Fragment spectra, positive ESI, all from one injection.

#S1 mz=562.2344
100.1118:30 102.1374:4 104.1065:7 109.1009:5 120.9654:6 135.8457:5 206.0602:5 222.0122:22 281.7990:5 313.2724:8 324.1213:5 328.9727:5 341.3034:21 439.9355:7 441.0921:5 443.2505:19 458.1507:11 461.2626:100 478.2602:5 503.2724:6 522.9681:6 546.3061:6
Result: Low-mass fragments fit 109.1009 C8H13+, 104.1065 C5H14NO+, 100.1118 C6H14N+. No confident formula. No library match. Retention 18.2 min.

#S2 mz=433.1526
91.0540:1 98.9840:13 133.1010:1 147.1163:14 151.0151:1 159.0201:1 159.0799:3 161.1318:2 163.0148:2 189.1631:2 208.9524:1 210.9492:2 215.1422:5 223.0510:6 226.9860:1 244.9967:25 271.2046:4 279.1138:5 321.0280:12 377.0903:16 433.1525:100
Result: Losses from the precursor: C4H8 to 377.0903. Low-mass fragments fit 161.1318 C12H17+, 147.1163 C11H15+. No confident formula. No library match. Retention 17.3 min.

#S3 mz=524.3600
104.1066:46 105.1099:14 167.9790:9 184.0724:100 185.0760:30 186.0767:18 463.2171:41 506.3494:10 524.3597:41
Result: Losses from the precursor: H2O to 506.3494. Low-mass fragments fit 104.1066 C5H14NO+. No confident formula. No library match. Retention 17.3 min.

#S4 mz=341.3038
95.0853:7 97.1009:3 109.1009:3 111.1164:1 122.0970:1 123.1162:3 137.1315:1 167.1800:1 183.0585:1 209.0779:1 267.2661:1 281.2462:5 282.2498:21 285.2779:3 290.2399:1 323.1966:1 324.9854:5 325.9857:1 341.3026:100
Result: Ion formula probably C21H41O3+. May be an in-source fragment. Retention 17.3 min.

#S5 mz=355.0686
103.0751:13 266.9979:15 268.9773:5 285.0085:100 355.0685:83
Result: Likely siloxane background ion. Retention 17.6 min.

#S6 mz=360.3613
119.0852:93[C9H11+] 240.2677:37[C16H34N+] 360.3612:100[C25H46N+ precursor]
Result: [M]+ of C25H46N; a weak lead is (4-ethylphenyl)methyl-dimethyl-tetradecylazanium, CCCCCCCCCCCCCC[N+](C)(C)Cc1ccc(CC)cc1 or something close to it. Retention 18.0 min.
Chance of each structure for C25H46N [M]+: 37% (4-ethylphenyl)methyl-dimethyl-tetradecylazanium, CCCCCCCCCCCCCC[N+](C)(C)Cc1ccc(CC)cc1 | 63% none of these

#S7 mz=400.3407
95.0853:1[C7H11+] 109.1008:2[C8H13+] 123.1161:1[C9H15+] 144.1013:6[C7H14NO2+] 239.2359:7[C16H31O+] 240.2393:4 257.2462:1 258.2501:1 341.2673:24[C20H37O4+ (C3H9N lost)] 342.2706:26 400.3411:100[C23H46NO4+ precursor]
Result: Ion formula C23H46NO4+; adduct and structure open. Retention 17.2 min.

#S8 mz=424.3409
95.0852:4[C7H11+] 97.1010:2[C7H13+] 109.1008:4[C8H13+] 121.1004:1 123.1161:3[C9H15+] 137.1316:1[C10H17+] 144.1012:4[C7H14NO2+] 245.2248:4[C18H29+] 263.2358:11[C18H31O+] 365.2671:36[C22H37O4+ (C3H9N lost)] 424.3401:100[C25H46NO4+ precursor]
Result: Ion formula probably C25H46NO4+. Likely class: Fatty Acyls. Retention 16.9 min.

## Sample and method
Organism: Mus musculus
MS platform: LTQ Orbitrap Velos
Sample metadata: material: lung; method: lipidomics LC-MS/MS positive mode, LTQ Orbitrap Velos; time: 4 days
Study: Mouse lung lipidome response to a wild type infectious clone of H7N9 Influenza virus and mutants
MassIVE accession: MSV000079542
